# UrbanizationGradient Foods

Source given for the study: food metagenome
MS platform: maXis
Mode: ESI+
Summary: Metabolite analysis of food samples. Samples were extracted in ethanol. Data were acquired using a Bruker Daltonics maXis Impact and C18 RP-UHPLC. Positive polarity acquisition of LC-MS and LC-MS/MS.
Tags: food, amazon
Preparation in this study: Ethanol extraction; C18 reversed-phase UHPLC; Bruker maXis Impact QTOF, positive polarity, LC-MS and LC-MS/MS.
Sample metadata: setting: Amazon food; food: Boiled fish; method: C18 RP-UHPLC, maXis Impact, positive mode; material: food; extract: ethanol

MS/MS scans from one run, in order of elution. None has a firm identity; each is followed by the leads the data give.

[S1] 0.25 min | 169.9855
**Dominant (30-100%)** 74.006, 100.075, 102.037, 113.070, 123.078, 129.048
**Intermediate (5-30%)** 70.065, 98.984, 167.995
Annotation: Formula: undetermined. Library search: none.

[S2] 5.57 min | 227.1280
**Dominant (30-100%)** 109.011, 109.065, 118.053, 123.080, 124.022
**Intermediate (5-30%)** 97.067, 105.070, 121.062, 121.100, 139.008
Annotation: Ion formula probably C12H19O4+.

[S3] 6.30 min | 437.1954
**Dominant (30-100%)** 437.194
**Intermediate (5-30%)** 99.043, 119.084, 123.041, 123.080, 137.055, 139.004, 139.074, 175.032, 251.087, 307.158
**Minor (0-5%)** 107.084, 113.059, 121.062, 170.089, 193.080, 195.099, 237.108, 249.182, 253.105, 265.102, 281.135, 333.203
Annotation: Ion formula probably C24H30NaO6+. A better scan would help confirm this. Estimated probability 0.70.
Annotated peaks: 99.043 C5H7O2+ | 113.059 C6H9O2+ | 121.062 C6H10NaO+ | 195.099 C9H16NaO3+ | 251.087 C11H16NaO5+ | 253.105 C11H18NaO5+ | 281.135 C13H22NaO5+ | 437.194 precursor

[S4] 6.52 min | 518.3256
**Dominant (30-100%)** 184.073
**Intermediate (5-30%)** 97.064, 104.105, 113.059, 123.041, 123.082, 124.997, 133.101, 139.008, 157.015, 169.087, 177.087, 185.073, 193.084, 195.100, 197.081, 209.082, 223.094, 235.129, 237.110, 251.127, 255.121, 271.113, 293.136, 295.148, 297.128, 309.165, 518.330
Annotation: A weak lead: LPC 18:3, C26H48NO7P, [M+H]+. Estimated probability 0.61.
Annotated peaks: 97.064 C6H9O+ | 113.059 C6H9O2+ | 133.101 C10H13+ | 184.073 C5H15NO4P+ | 197.081 C10H13O4+ | 251.127 C14H19O4+

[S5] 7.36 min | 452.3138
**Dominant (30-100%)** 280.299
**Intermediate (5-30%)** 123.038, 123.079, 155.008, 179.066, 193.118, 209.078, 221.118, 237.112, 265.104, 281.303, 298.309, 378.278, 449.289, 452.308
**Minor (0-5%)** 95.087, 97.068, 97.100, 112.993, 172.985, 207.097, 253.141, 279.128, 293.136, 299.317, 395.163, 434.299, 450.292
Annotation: Ion formula probably C22H47NO6P+. Class: Glycerophospholipids. Estimated probability 0.87.
Annotated peaks: 221.118 C13H17O3+ | 280.299 C19H38N+ | 298.309 C19H40NO+ | 378.278 C19H41NO4P+ | 452.308 precursor

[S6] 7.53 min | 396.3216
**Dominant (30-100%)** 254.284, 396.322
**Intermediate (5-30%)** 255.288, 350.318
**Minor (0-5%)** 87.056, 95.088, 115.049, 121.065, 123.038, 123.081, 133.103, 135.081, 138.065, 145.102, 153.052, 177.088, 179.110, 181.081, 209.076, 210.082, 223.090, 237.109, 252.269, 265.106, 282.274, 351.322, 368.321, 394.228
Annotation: Small ions: 87.056 C3H7N2O+. Ranked ion formulas (unconfirmed): C22H42N3O3+ 0.26. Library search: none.

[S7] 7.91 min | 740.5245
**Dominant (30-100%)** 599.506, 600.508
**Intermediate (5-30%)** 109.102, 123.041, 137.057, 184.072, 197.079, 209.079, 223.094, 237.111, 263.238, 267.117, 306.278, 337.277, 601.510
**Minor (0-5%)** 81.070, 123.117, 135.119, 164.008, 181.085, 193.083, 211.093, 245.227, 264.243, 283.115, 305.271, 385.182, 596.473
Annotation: Composition C41H75NO8P+; not identified further.

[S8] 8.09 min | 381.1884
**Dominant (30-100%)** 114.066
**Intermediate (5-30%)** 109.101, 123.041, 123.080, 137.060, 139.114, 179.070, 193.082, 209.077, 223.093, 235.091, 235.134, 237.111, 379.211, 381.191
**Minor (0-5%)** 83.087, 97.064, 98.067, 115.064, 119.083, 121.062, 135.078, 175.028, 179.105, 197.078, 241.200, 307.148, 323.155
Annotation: Ion formula probably C18H30NaO7+. The call may need more than this one scan.

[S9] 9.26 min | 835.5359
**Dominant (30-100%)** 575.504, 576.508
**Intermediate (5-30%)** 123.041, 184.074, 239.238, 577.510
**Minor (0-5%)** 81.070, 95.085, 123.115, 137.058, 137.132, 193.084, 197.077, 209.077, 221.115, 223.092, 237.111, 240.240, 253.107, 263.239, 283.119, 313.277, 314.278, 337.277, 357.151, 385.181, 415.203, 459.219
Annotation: A weak lead: PI 34:2, C43H79O13P, [M+H]+. Estimated probability 0.62.
Annotated peaks: 575.504 C37H67O4+

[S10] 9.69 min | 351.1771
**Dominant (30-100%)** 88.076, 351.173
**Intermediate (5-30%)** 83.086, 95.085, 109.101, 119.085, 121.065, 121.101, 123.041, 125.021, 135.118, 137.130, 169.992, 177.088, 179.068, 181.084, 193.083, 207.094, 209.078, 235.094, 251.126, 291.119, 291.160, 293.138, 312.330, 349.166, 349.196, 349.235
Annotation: Ion formula probably C17H28NaO6+. The call may need more than this one scan. Estimated probability 0.55.
Annotated peaks: 83.086 C6H11+ | 95.085 C7H11+ | 109.101 C8H13+ | 119.085 C9H11+ | 121.065 C8H9O+ | 121.101 C9H13+ | 125.021 C4H6NaO3+ | 135.118 C10H15+ | 177.088 C9H14NaO2+ | 179.068 C8H12NaO3+ | 193.083 C9H14NaO3+ | 235.094 C11H16NaO4+ | 291.119 C14H20NaO5+ | 291.160 C17H23O4+ | 351.173 precursor

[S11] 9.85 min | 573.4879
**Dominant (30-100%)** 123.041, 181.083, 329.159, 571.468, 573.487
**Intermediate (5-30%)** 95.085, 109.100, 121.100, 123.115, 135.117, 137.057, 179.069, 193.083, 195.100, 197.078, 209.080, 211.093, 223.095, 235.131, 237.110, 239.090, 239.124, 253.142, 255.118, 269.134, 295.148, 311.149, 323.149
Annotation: Small ions: 135.117 C10H15+, 121.100 C9H13+, 95.085 C7H11+. Formula: undetermined. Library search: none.

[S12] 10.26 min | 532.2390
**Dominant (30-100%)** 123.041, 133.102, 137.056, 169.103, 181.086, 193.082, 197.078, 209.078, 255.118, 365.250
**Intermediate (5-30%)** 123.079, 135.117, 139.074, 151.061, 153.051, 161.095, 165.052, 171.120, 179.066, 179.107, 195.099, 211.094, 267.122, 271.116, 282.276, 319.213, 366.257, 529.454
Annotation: Small ions: 135.117 C10H15+, 133.102 C10H13+. Formula: undetermined. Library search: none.

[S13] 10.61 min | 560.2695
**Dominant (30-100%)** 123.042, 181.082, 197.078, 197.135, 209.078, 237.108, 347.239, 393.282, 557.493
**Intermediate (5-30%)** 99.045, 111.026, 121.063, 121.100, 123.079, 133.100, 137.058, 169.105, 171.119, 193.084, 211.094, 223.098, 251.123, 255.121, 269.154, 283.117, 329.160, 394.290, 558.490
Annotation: Small ions: 99.045 C5H7O2+. Formula: undetermined. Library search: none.

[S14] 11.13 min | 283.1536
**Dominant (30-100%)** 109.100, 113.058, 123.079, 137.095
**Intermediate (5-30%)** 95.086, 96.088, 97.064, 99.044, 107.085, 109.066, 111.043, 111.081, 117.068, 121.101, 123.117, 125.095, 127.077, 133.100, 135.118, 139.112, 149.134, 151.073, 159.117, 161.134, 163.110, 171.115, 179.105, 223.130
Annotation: Precursor loses C6H10O4 to 137.095, C6H10O5 to 121.101. Small ions: 159.117 C12H15+, 139.112 C9H15O+, 133.100 C10H13+, 123.117 C9H15+, 121.101 C9H13+, 111.081 C7H11O+, 107.085 C8H11+, 99.044 C5H7O2+. Formula: undetermined. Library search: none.

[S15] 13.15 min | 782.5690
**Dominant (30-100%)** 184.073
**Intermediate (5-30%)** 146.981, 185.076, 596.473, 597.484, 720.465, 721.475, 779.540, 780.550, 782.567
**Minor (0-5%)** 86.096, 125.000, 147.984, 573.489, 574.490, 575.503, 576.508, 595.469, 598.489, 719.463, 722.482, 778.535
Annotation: Ion formula probably C44H81NO8P+. Class: Glycerophospholipids. Estimated probability 0.70.
Annotated peaks: 184.073 C5H15NO4P+ | 575.503 C37H67O4+ | 782.567 precursor

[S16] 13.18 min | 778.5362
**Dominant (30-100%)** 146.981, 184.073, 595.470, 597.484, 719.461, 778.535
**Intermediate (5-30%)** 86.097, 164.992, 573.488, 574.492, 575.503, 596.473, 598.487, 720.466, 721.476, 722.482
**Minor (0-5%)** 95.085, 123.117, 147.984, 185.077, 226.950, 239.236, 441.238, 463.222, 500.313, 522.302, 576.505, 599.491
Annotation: C42H78NNaO8P+; most likely C42H78NO8P as [M+Na]+. No structure assigned. Class: Glycerophospholipids. Estimated probability 0.87.
Annotated peaks: 86.097 C5H12N+ | 146.981 C2H5NaO4P+ | 164.992 C2H7NaO5P+ | 573.488 C37H65O4+ | 719.461 C39H69NaO8P+ | 721.476 C39H71NaO8P+ | 778.535 precursor

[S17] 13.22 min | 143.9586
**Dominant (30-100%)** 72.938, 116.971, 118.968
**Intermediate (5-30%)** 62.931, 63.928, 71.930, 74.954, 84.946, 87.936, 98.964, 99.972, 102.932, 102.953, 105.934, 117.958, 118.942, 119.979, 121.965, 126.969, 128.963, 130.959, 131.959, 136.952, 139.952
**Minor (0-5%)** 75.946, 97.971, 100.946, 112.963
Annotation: Likely inorganic or metal-containing ion. Estimated probability 0.80.
